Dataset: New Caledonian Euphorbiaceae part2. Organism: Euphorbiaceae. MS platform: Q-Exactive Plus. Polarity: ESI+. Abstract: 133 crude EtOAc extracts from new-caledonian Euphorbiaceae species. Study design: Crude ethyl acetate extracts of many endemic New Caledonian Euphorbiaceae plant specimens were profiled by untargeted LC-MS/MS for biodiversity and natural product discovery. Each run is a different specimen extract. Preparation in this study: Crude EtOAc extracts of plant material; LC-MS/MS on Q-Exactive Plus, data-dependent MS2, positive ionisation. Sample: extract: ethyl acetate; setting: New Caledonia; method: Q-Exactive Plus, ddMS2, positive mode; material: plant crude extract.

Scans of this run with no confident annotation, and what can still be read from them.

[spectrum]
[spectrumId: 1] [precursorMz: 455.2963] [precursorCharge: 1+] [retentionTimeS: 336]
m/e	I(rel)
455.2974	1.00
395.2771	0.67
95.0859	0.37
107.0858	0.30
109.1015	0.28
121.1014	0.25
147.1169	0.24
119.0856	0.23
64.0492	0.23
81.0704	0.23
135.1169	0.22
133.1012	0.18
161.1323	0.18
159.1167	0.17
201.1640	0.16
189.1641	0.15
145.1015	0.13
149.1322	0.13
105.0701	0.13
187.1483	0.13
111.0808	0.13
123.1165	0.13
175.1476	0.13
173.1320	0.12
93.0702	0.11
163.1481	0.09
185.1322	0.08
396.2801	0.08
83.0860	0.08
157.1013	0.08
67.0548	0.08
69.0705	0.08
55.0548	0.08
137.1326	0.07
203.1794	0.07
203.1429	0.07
Fragments with one fitting formula: 163.1481 C12H19+, 161.1323 C12H17+, 159.1167 C12H15+, 157.1013 C12H13+, 145.1015 C11H13+, 137.1326 C10H17+, 119.0856 C9H11+, 111.0808 C7H11O+, 109.1015 C8H13+, 107.0858 C8H11+, 105.0701 C8H9+, 95.0859 C7H11+, 93.0702 C7H9+, 83.0860 C6H11+, 81.0704 C6H9+, 69.0705 C5H9+, 67.0548 C5H7+, 55.0548 C4H7+. Formula: undetermined. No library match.

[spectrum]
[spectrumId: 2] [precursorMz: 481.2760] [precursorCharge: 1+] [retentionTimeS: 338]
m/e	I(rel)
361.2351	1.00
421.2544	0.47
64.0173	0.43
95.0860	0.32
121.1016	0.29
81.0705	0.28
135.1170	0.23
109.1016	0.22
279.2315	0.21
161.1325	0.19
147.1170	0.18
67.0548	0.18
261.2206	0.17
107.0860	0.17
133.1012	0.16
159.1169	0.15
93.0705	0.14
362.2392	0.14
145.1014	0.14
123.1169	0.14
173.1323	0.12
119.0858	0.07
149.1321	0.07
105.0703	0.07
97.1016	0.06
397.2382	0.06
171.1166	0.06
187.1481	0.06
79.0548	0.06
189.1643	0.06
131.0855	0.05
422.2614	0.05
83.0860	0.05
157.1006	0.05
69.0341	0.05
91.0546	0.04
Fragments with one fitting formula: 173.1323 C13H17+, 171.1166 C13H15+, 161.1325 C12H17+, 159.1169 C12H15+, 145.1014 C11H13+, 131.0855 C10H11+, 119.0858 C9H11+, 109.1016 C8H13+, 107.0860 C8H11+, 105.0703 C8H9+, 97.1016 C7H13+, 95.0860 C7H11+, 93.0705 C7H9+, 83.0860 C6H11+, 81.0705 C6H9+, 79.0548 C6H7+, 67.0548 C5H7+. Formula: undetermined. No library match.

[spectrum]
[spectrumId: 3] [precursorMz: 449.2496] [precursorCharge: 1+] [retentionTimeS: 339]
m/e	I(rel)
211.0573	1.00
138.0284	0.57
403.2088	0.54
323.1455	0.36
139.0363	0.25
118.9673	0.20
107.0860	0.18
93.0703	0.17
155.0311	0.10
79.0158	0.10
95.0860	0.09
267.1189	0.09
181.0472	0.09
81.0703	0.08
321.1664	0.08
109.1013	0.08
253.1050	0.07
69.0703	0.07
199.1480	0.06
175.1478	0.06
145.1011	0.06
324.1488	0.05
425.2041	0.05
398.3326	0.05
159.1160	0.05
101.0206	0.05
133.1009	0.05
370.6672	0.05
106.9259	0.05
Fragments with one fitting formula: 145.1011 C11H13+, 109.1013 C8H13+, 107.0860 C8H11+, 95.0860 C7H11+, 93.0703 C7H9+, 81.0703 C6H9+, 69.0703 C5H9+. Formula: undetermined. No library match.

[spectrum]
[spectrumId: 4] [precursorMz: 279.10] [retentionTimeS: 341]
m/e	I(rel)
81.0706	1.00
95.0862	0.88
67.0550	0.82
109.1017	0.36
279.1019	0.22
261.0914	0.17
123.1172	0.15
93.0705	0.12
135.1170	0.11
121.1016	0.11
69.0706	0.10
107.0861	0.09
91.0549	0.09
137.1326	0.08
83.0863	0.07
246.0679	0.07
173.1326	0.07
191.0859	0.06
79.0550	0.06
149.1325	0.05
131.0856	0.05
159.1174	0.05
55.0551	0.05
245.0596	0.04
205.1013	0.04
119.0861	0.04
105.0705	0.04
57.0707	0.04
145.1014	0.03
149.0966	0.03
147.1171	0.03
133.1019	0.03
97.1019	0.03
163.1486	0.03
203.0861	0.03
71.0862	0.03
Fragments with one fitting formula: 159.1174 C12H15+, 137.1326 C10H17+, 131.0856 C10H11+, 109.1017 C8H13+, 107.0861 C8H11+, 95.0862 C7H11+, 93.0705 C7H9+, 91.0549 C7H7+, 83.0863 C6H11+, 81.0706 C6H9+, 79.0550 C6H7+, 69.0706 C5H9+, 67.0550 C5H7+. Formula: undetermined. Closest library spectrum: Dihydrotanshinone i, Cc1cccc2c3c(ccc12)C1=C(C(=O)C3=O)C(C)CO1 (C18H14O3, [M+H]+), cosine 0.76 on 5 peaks; too weak to name it.

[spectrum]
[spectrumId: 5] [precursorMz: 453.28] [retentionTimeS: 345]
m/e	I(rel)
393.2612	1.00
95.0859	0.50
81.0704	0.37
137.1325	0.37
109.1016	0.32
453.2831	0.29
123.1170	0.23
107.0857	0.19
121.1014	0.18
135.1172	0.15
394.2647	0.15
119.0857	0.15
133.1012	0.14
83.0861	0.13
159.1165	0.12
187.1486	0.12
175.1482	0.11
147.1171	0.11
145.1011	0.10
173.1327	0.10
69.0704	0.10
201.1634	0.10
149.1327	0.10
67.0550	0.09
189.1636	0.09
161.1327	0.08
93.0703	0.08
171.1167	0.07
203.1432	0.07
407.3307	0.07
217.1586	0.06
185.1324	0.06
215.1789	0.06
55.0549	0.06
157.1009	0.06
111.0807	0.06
Fragments with one fitting formula: 173.1327 C13H17+, 171.1167 C13H15+, 161.1327 C12H17+, 159.1165 C12H15+, 157.1009 C12H13+, 145.1011 C11H13+, 137.1325 C10H17+, 119.0857 C9H11+, 109.1016 C8H13+, 107.0857 C8H11+, 95.0859 C7H11+, 93.0703 C7H9+, 83.0861 C6H11+, 81.0704 C6H9+, 69.0704 C5H9+, 67.0550 C5H7+, 55.0549 C4H7+. Formula: undetermined. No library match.

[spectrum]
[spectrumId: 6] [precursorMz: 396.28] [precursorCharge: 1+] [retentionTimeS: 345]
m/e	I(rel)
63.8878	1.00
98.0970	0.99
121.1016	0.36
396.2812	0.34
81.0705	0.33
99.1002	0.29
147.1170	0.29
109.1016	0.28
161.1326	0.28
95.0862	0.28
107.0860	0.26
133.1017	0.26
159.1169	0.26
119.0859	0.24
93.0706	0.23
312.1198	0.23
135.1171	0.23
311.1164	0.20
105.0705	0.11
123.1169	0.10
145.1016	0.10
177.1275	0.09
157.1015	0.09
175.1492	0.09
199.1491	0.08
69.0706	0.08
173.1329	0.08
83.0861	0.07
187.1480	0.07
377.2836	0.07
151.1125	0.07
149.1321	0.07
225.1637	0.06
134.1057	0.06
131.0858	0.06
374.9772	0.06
Fragments with one fitting formula: 173.1329 C13H17+, 161.1326 C12H17+, 159.1169 C12H15+, 157.1015 C12H13+, 151.1125 C10H15O+, 145.1016 C11H13+, 131.0858 C10H11+, 119.0859 C9H11+, 109.1016 C8H13+, 107.0860 C8H11+, 105.0705 C8H9+, 98.0970 C6H12N+, 95.0862 C7H11+, 93.0706 C7H9+, 83.0861 C6H11+, 81.0705 C6H9+, 69.0706 C5H9+. Formula: undetermined. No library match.

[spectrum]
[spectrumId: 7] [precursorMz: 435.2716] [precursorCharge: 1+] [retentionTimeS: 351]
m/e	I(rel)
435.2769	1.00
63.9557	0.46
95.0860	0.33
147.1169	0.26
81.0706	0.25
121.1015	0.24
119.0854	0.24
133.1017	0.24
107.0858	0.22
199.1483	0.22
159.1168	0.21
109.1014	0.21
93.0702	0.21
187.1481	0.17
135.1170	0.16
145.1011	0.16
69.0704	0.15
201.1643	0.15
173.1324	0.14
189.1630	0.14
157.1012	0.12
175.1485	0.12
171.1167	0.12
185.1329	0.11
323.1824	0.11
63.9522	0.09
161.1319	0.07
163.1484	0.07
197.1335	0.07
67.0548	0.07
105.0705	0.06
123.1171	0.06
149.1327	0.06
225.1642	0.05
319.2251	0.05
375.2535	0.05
Fragments with one fitting formula: 173.1324 C13H17+, 171.1167 C13H15+, 163.1484 C12H19+, 159.1168 C12H15+, 157.1012 C12H13+, 145.1011 C11H13+, 119.0854 C9H11+, 109.1014 C8H13+, 107.0858 C8H11+, 105.0705 C8H9+, 95.0860 C7H11+, 93.0702 C7H9+, 81.0706 C6H9+, 69.0704 C5H9+, 67.0548 C5H7+. Formula: undetermined. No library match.

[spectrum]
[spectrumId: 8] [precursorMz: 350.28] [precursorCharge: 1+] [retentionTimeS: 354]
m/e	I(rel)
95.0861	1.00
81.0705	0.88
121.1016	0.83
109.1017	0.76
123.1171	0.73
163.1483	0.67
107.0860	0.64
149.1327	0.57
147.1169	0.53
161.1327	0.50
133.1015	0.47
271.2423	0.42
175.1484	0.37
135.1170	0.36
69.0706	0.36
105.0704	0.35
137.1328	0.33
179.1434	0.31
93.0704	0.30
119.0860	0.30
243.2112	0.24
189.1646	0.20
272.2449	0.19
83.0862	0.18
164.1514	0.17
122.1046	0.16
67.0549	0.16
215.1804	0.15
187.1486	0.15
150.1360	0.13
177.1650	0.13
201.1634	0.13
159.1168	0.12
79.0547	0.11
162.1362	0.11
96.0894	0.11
Fragments with one fitting formula: 163.1483 C12H19+, 161.1327 C12H17+, 159.1168 C12H15+, 137.1328 C10H17+, 119.0860 C9H11+, 109.1017 C8H13+, 107.0860 C8H11+, 105.0704 C8H9+, 95.0861 C7H11+, 93.0704 C7H9+, 83.0862 C6H11+, 81.0705 C6H9+, 79.0547 C6H7+, 69.0706 C5H9+, 67.0549 C5H7+. Formula: undetermined. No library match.

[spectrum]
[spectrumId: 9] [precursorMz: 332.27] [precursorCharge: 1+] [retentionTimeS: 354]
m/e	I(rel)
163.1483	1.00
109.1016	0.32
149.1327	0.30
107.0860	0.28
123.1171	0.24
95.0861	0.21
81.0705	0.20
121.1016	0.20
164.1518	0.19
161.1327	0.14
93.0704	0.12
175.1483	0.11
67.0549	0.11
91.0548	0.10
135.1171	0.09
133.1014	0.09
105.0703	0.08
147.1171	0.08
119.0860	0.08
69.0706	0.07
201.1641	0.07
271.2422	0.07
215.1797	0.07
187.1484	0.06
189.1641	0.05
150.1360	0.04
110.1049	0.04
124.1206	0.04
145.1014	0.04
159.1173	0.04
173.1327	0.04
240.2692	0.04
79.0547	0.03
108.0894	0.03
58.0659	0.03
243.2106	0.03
Fragments with one fitting formula: 163.1483 C12H19+, 161.1327 C12H17+, 119.0860 C9H11+, 109.1016 C8H13+, 107.0860 C8H11+, 105.0703 C8H9+, 95.0861 C7H11+, 93.0704 C7H9+, 91.0548 C7H7+, 81.0705 C6H9+, 69.0706 C5H9+, 67.0549 C5H7+. Formula: undetermined. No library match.

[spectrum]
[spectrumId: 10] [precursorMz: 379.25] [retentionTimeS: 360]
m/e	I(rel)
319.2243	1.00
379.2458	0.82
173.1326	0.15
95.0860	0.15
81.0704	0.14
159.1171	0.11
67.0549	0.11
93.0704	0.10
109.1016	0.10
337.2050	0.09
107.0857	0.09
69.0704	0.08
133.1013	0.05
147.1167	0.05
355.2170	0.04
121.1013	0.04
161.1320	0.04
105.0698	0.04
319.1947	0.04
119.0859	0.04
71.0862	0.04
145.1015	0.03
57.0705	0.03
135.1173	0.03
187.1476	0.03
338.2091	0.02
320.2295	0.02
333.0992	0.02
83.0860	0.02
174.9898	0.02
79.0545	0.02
Fragments with one fitting formula: 173.1326 C13H17+, 159.1171 C12H15+, 109.1016 C8H13+, 107.0857 C8H11+, 95.0860 C7H11+, 93.0704 C7H9+, 81.0704 C6H9+, 69.0704 C5H9+, 67.0549 C5H7+. Formula: undetermined. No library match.

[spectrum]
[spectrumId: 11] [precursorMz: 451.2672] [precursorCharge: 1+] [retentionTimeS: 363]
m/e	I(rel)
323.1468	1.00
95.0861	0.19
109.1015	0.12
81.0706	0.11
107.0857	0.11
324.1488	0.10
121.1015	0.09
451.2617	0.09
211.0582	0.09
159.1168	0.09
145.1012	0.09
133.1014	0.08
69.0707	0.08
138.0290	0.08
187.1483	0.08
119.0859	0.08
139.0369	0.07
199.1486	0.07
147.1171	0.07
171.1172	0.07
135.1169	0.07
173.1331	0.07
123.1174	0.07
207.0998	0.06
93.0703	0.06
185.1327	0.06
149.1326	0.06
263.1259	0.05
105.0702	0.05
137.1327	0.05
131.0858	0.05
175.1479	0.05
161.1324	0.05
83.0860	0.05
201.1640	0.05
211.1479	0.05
Fragments with one fitting formula: 173.1331 C13H17+, 171.1172 C13H15+, 161.1324 C12H17+, 159.1168 C12H15+, 145.1012 C11H13+, 137.1327 C10H17+, 131.0858 C10H11+, 119.0859 C9H11+, 109.1015 C8H13+, 107.0857 C8H11+, 105.0702 C8H9+, 95.0861 C7H11+, 93.0703 C7H9+, 83.0860 C6H11+, 81.0706 C6H9+, 69.0707 C5H9+. Formula: undetermined. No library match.

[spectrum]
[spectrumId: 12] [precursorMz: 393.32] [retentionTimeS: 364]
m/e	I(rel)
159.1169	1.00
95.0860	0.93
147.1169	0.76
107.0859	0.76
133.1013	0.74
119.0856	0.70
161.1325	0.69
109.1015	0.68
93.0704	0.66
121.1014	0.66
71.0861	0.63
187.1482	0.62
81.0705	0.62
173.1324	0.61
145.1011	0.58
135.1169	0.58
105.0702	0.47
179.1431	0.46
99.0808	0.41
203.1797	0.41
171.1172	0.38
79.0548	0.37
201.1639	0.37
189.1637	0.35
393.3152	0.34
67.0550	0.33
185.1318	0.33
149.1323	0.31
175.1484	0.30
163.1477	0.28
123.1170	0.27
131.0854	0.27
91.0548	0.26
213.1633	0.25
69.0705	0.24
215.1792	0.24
Fragments with one fitting formula: 173.1324 C13H17+, 171.1172 C13H15+, 163.1477 C12H19+, 161.1325 C12H17+, 159.1169 C12H15+, 145.1011 C11H13+, 131.0854 C10H11+, 119.0856 C9H11+, 109.1015 C8H13+, 107.0859 C8H11+, 105.0702 C8H9+, 95.0860 C7H11+, 93.0704 C7H9+, 91.0548 C7H7+, 81.0705 C6H9+, 79.0548 C6H7+, 71.0861 C5H11+, 69.0705 C5H9+, 67.0550 C5H7+. Possible markers: 91.0548 (benzyl or tropylium). Formula: undetermined. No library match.

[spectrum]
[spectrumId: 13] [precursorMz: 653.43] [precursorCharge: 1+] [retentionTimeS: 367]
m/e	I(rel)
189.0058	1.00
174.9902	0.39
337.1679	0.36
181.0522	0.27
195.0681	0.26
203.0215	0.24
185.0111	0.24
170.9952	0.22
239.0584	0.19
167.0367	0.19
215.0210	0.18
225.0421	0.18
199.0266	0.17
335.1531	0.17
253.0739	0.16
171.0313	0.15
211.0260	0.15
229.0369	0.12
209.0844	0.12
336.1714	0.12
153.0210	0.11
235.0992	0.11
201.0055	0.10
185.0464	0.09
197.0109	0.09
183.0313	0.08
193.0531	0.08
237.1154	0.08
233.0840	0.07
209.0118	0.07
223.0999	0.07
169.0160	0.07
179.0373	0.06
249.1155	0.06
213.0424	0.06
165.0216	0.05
Formula: undetermined. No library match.

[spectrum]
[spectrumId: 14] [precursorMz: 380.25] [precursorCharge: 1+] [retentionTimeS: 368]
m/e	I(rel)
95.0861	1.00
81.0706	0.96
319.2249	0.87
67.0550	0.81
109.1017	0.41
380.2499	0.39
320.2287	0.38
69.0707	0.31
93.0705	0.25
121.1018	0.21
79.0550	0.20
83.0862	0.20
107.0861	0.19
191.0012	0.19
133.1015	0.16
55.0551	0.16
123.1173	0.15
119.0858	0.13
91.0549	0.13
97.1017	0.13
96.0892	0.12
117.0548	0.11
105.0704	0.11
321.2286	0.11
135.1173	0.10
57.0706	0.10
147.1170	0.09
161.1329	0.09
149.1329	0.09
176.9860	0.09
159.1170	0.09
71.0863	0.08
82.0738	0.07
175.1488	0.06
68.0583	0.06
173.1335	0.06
Fragments with one fitting formula: 173.1335 C13H17+, 161.1329 C12H17+, 159.1170 C12H15+, 119.0858 C9H11+, 117.0548 C5H9O3+, 109.1017 C8H13+, 107.0861 C8H11+, 105.0704 C8H9+, 97.1017 C7H13+, 95.0861 C7H11+, 93.0705 C7H9+, 91.0549 C7H7+, 83.0862 C6H11+, 81.0706 C6H9+, 79.0550 C6H7+, 71.0863 C5H11+, 69.0707 C5H9+, 67.0550 C5H7+, 57.0706 C4H9+, 55.0551 C4H7+. Formula: undetermined. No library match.

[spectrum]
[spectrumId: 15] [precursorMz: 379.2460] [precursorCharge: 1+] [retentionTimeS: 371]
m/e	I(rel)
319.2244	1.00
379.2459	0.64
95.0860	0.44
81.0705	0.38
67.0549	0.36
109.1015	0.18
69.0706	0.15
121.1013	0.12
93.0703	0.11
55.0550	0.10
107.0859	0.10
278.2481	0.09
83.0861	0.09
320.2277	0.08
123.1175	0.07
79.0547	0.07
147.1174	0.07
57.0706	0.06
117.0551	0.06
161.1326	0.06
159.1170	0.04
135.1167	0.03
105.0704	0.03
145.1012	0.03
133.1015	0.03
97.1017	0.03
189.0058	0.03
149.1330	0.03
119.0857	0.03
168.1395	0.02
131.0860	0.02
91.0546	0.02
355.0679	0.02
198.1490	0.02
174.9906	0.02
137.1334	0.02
Fragments with one fitting formula: 161.1326 C12H17+, 117.0551 C5H9O3+, 109.1015 C8H13+, 107.0859 C8H11+, 95.0860 C7H11+, 93.0703 C7H9+, 83.0861 C6H11+, 81.0705 C6H9+, 79.0547 C6H7+, 69.0706 C5H9+, 67.0549 C5H7+, 57.0706 C4H9+, 55.0550 C4H7+. Formula: undetermined. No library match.
